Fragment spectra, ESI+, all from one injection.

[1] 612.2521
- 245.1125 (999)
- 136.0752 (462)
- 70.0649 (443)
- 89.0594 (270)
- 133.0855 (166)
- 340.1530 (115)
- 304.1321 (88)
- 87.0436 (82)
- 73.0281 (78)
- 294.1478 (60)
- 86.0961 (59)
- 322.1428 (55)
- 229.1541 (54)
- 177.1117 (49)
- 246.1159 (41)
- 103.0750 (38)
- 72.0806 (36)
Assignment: By mass alone: 136.0752 C8H10NO+, 133.0855 C6H13O3+, 89.0594 C4H9O2+, 87.0436 C4H7O2+, 86.0961 C5H12N+, 73.0281 C3H5O2+, 70.0649 C4H8N+. No formula scored well. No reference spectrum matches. Elutes at 9.6 min.

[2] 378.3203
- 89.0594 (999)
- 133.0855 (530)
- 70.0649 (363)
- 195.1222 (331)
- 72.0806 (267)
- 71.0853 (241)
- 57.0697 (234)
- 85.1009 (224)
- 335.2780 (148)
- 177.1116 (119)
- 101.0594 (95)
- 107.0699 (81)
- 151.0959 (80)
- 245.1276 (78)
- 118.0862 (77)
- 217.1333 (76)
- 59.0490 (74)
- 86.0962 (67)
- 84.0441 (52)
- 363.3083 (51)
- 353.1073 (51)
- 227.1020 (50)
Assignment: Ion formula C20H44NO5+; adduct and structure open. This scan alone may not settle the call. Elutes at 9.5 min.
Peak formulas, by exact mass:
  57.0697 C4H9+
  59.0490 C3H7O+
  71.0853 C5H11+
  85.1009 C6H13+
  101.0594 C5H9O2+
  107.0699 C4H11O3+
  151.0959 C6H15O4+
  195.1222 C8H19O5+
  335.2780 C18H39O5+

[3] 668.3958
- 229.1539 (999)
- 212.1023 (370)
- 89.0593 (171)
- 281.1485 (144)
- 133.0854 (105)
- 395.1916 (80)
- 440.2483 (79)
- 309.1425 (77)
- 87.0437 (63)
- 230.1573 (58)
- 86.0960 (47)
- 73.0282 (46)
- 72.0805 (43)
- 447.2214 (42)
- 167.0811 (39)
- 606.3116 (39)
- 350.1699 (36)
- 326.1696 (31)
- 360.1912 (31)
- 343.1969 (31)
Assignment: Best ion formula, uncertain: C31H54N7O9+. Elutes at 9.7 min.
Peak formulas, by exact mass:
  72.0805 C4H10N+
  73.0282 C3H5O2+
  86.0960 C5H12N+
  87.0437 C4H7O2+
  212.1023 C9H14N3O3+
  229.1539 C11H21N2O3+
  281.1485 C14H21N2O4+
  309.1425 C15H21N2O5+
  395.1916 C18H27N4O6+
  440.2483 C20H34N5O6+
  447.2214 C22H31N4O6+

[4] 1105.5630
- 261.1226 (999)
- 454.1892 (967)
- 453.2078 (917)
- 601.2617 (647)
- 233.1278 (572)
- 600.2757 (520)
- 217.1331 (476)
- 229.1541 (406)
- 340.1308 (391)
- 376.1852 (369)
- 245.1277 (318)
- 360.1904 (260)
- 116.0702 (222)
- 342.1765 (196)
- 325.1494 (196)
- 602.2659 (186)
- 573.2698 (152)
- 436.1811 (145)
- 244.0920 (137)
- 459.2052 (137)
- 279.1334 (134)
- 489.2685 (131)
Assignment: By mass alone: 116.0702 C5H10NO2+. No formula scored well. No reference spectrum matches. Elutes at 9.6 min.

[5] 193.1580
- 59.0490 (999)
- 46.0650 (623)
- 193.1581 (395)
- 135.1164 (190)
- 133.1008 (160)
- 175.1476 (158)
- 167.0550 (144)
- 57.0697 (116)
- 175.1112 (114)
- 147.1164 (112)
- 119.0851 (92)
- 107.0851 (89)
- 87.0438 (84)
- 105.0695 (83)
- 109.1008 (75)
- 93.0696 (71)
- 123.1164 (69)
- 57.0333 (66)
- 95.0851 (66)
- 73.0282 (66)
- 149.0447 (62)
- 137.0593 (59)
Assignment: Ion C13H21O+, likely [M+H]+ of C13H20O; structure open. Elutes at 10.0 min.
Peak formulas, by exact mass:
  57.0333 C3H5O+
  57.0697 C4H9+
  59.0490 C3H7O+
  93.0696 C7H9+
  95.0851 C7H11+
  105.0695 C8H9+
  107.0851 C8H11+
  109.1008 C8H13+
  119.0851 C9H11+
  123.1164 C9H15+
  133.1008 C10H13+
  135.1164 C10H15+
  147.1164 C11H15+
  175.1476 C13H19+
  193.1581 precursor

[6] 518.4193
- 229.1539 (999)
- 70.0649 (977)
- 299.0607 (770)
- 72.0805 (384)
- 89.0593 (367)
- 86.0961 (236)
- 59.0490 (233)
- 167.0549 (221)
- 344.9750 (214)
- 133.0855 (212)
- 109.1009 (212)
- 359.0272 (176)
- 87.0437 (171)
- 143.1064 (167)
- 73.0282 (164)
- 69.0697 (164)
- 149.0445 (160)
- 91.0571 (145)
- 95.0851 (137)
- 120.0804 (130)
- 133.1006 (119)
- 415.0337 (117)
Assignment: Best ion formula, uncertain: C32H56NO4+. Elutes at 9.9 min.
Peak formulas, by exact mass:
  59.0490 C3H7O+
  69.0697 C5H9+
  73.0282 C3H5O2+
  87.0437 C4H7O2+
  95.0851 C7H11+
  109.1009 C8H13+
  133.1006 C10H13+
  143.1064 C8H15O2+

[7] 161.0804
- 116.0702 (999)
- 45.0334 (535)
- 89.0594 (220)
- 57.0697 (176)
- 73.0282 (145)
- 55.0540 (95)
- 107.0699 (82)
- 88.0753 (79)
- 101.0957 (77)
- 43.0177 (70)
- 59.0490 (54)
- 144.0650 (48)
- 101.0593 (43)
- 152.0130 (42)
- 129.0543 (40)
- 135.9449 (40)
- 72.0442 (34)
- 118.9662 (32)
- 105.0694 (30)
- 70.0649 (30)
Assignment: Ion C7H13O4+, likely [M+H]+ of C7H12O4; structure open. Elutes at 9.7 min.
Peak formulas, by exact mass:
  43.0177 C2H3O+
  45.0334 C2H5O+
  55.0540 C4H7+
  57.0697 C4H9+
  59.0490 C3H7O+
  73.0282 C3H5O2+
  89.0594 C4H9O2+
  101.0593 C5H9O2+
  107.0699 C4H11O3+
  129.0543 C6H9O3+

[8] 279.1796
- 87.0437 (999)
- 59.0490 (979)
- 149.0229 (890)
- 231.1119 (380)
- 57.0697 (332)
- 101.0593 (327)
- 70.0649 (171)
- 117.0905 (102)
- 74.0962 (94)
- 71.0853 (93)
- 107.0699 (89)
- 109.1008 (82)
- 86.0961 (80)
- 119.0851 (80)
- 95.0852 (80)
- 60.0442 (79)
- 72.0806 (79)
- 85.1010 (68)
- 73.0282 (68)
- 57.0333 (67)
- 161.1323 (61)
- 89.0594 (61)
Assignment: By mass alone: 117.0905 C6H13O2+, 107.0699 C4H11O3+, 101.0593 C5H9O2+, 89.0594 C4H9O2+, 87.0437 C4H7O2+, 86.0961 C5H12N+, 85.1010 C6H13+, 74.0962 C4H12N+, 73.0282 C3H5O2+, 72.0806 C4H10N+, 71.0853 C5H11+, 70.0649 C4H8N+, 60.0442 C2H6NO+, 59.0490 C3H7O+, 57.0697 C4H9+, 57.0333 C3H5O+. No formula scored well. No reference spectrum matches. Elutes at 9.7 min.

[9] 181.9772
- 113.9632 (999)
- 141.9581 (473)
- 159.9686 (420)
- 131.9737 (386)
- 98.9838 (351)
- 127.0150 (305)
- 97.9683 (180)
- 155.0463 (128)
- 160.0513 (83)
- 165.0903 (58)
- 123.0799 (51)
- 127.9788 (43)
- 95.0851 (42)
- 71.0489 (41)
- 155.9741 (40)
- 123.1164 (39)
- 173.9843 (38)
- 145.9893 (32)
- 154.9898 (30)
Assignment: Likely inorganic or metal-containing ion. Elutes at 9.9 min.

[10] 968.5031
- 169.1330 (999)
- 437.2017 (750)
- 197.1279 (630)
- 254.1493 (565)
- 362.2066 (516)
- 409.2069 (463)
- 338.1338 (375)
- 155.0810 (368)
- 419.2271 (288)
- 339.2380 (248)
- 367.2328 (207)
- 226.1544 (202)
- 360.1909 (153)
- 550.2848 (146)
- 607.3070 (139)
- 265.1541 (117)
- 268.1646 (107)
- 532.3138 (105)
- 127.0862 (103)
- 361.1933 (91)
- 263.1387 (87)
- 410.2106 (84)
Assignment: By mass alone: 169.1330 C9H17N2O+, 155.0810 C7H11N2O2+, 127.0862 C6H11N2O+. No formula scored well. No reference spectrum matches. Elutes at 9.7 min.

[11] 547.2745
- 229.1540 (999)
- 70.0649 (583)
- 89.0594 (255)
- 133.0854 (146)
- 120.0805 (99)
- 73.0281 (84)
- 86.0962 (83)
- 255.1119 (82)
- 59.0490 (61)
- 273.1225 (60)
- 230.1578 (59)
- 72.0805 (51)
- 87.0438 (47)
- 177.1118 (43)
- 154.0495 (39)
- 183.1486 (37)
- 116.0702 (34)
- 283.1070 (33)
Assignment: By mass alone: 133.0854 C6H13O3+, 120.0805 C8H10N+, 89.0594 C4H9O2+, 86.0962 C5H12N+, 73.0281 C3H5O2+, 72.0805 C4H10N+, 70.0649 C4H8N+, 59.0490 C3H7O+. Ranked ion formulas (unconfirmed): C27H39N4O8+ (score 0.39, explains 91%). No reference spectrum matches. Elutes at 9.8 min.

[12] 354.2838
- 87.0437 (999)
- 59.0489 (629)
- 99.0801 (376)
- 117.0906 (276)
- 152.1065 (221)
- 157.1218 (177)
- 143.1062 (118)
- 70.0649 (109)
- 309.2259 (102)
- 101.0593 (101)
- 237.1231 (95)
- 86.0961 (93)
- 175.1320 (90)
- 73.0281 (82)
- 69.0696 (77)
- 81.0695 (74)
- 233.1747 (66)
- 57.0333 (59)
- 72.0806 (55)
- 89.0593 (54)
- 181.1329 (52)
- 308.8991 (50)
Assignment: Best ion formula, uncertain: C17H40NO6+. Elutes at 9.9 min.
Peak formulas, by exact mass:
  57.0333 C3H5O+
  59.0489 C3H7O+
  69.0696 C5H9+
  73.0281 C3H5O2+
  81.0695 C6H9+
  87.0437 C4H7O2+
  89.0593 C4H9O2+
  99.0801 C6H11O+
  101.0593 C5H9O2+
  117.0906 C6H13O2+
  143.1062 C8H15O2+
  152.1065 C9H14NO+
  157.1218 C9H17O2+
  175.1320 C9H19O3+
  309.2259 C15H33O6+

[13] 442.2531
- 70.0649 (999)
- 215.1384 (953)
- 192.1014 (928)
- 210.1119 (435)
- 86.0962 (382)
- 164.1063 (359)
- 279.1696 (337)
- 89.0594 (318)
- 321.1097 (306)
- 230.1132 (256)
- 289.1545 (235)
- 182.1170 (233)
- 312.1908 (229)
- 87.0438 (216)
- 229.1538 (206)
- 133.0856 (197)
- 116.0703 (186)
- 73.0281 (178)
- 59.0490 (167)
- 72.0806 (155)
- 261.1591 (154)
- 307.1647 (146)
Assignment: Best ion formula, uncertain: C21H36N3O7+. Elutes at 9.6 min.
Peak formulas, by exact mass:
  59.0490 C3H7O+
  70.0649 C4H8N+
  72.0806 C4H10N+
  73.0281 C3H5O2+
  86.0962 C5H12N+
  87.0438 C4H7O2+
  89.0594 C4H9O2+
  116.0703 C5H10NO2+
  133.0856 C6H13O3+
  164.1063 C10H14NO+
  182.1170 C10H16NO2+
  192.1014 C11H14NO2+
  210.1119 C11H16NO3+
  215.1384 C10H19N2O3+
  229.1538 C11H21N2O3+
  230.1132 C9H16N3O4+
  261.1591 C15H21N2O2+
  279.1696 C15H23N2O3+
  307.1647 C16H23N2O4+
  312.1908 C15H26N3O4+

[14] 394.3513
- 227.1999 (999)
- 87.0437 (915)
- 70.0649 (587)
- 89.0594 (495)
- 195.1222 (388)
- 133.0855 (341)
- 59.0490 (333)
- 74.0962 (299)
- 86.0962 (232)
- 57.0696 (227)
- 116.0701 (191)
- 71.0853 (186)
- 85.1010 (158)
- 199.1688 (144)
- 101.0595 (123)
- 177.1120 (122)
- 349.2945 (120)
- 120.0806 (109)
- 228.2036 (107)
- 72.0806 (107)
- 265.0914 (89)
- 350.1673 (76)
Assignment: Best ion formula, uncertain: C21H48NO5+. Elutes at 9.6 min.
Peak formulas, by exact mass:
  57.0696 C4H9+
  59.0490 C3H7O+
  71.0853 C5H11+
  85.1010 C6H13+
  87.0437 C4H7O2+
  101.0595 C5H9O2+
  195.1222 C8H19O5+
  199.1688 C12H23O2+
  349.2945 C19H41O5+

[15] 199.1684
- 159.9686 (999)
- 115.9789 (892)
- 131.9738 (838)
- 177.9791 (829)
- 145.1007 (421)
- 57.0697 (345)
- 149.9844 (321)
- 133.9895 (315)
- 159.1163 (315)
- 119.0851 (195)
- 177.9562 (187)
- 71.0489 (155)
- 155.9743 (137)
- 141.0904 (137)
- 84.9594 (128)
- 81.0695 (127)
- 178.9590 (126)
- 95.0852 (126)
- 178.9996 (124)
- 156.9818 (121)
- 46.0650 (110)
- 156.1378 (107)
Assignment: Ion C12H23O2+, likely [M+H]+ of C12H22O2; structure open. Much of the strong signal is not assigned to this ion. Elutes at 9.7 min.

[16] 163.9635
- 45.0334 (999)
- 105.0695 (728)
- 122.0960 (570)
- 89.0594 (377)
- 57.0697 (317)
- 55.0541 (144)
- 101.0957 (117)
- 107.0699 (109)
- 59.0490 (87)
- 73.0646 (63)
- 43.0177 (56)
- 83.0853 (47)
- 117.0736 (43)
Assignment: No formula scored well. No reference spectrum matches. Elutes at 9.5 min.

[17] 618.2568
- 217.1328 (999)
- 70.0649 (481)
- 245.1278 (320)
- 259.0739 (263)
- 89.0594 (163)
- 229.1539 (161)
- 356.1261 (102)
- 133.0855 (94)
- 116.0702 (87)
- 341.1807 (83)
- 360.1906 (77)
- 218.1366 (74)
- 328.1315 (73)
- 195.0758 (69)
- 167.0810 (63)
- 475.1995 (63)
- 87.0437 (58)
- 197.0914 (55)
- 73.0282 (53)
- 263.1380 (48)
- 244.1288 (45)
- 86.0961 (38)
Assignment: Ion C29H40N5O8S+, likely [M+H]+ of C29H39N5O8S; structure open. Elutes at 9.8 min.
Peak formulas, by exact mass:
  70.0649 C4H8N+
  73.0282 C3H5O2+
  87.0437 C4H7O2+
  116.0702 C5H10NO2+
  167.0810 C8H11N2O2+
  195.0758 C9H11N2O3+
  197.0914 C9H13N2O3+
  217.1328 C13H17N2O+
  229.1539 C11H21N2O3+
  244.1288 C10H18N3O4+
  245.1278 C14H17N2O2+
  263.1380 C14H19N2O3+
  341.1807 C15H25N4O5+
  356.1261 C15H22N3O5S+
  475.1995 C23H31N4O5S+

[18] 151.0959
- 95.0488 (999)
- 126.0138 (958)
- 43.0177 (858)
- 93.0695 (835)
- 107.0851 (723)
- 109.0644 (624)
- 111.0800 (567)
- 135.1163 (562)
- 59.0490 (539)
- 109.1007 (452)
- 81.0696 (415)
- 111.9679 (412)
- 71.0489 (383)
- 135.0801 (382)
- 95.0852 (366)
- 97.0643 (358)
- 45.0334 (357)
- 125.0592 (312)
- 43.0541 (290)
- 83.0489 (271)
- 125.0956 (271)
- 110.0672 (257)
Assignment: Ion formula C6H15O4+; adduct and structure open. Possibly formed in the source. Much of the strong signal is not assigned to this ion. Elutes at 9.8 min.

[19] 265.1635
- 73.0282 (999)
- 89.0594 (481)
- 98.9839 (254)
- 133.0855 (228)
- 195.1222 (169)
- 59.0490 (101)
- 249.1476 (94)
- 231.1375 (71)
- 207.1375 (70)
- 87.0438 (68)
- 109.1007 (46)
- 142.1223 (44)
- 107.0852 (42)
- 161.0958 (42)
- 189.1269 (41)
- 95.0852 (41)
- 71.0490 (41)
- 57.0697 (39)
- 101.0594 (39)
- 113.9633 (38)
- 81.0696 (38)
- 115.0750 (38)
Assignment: Ion C12H25O6+, likely [M+H]+ of C12H24O6; structure open. Elutes at 9.9 min.
Peak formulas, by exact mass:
  59.0490 C3H7O+
  71.0490 C4H7O+
  73.0282 C3H5O2+
  87.0438 C4H7O2+
  89.0594 C4H9O2+
  95.0852 C7H11+
  107.0852 C8H11+
  109.1007 C8H13+
  133.0855 C6H13O3+
  161.0958 C11H13O+
  195.1222 C8H19O5+

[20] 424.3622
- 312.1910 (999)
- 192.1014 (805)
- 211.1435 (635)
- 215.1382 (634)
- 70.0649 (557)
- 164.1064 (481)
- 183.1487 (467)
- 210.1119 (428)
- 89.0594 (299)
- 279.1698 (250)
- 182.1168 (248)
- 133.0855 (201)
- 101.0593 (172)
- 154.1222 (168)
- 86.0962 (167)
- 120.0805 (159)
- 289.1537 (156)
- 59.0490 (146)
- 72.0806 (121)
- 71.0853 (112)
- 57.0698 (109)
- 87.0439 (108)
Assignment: By mass alone: 164.1064 C10H14NO+, 154.1222 C9H16NO+, 133.0855 C6H13O3+, 120.0805 C8H10N+, 101.0593 C5H9O2+, 89.0594 C4H9O2+, 87.0439 C4H7O2+, 86.0962 C5H12N+, 72.0806 C4H10N+, 71.0853 C5H11+, 70.0649 C4H8N+, 59.0490 C3H7O+, 57.0698 C4H9+. No formula scored well. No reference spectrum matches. Elutes at 9.5 min.

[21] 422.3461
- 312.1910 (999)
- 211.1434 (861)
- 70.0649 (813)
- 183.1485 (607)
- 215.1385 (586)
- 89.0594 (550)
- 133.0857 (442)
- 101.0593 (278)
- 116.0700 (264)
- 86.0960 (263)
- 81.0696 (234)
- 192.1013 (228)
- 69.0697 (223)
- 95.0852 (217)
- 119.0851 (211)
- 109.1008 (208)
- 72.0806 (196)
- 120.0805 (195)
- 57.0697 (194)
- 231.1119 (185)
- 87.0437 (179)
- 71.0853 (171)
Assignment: Best ion formula, uncertain: C22H48NO6+. The call may need more than this one scan. Elutes at 9.8 min.
Peak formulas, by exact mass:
  57.0697 C4H9+
  69.0697 C5H9+
  71.0853 C5H11+
  81.0696 C6H9+
  87.0437 C4H7O2+
  95.0852 C7H11+
  101.0593 C5H9O2+
  109.1008 C8H13+
  119.0851 C9H11+

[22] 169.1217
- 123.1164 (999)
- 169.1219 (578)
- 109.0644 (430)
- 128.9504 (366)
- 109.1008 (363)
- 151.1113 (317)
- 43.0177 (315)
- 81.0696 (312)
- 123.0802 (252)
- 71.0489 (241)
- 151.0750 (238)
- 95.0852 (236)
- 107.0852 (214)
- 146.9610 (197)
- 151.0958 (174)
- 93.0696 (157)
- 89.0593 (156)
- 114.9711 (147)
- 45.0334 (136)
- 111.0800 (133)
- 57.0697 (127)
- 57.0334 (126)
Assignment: Neutral losses: H2O to 151.1113, CH2O2 to 123.1164, C2H6O to 123.0802, C2H4O2 to 109.1008. By mass alone: 151.1113 C10H15O+, 123.1164 C9H15+, 123.0802 C8H11O+, 111.0800 C7H11O+, 109.1008 C8H13+, 109.0644 C7H9O+, 107.0852 C8H11+, 95.0852 C7H11+, 93.0696 C7H9+, 89.0593 C4H9O2+, 81.0696 C6H9+, 71.0489 C4H7O+, 57.0697 C4H9+, 57.0334 C3H5O+, 45.0334 C2H5O+, 43.0177 C2H3O+. No formula scored well. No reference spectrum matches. Elutes at 9.7 min.

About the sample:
Sample origin: Archangium primigenium
Acquired on: Orbitrap Fusion
Method: Orbitrap Fusion
Dataset: Dataset Creation from GNPS Molcular Networking
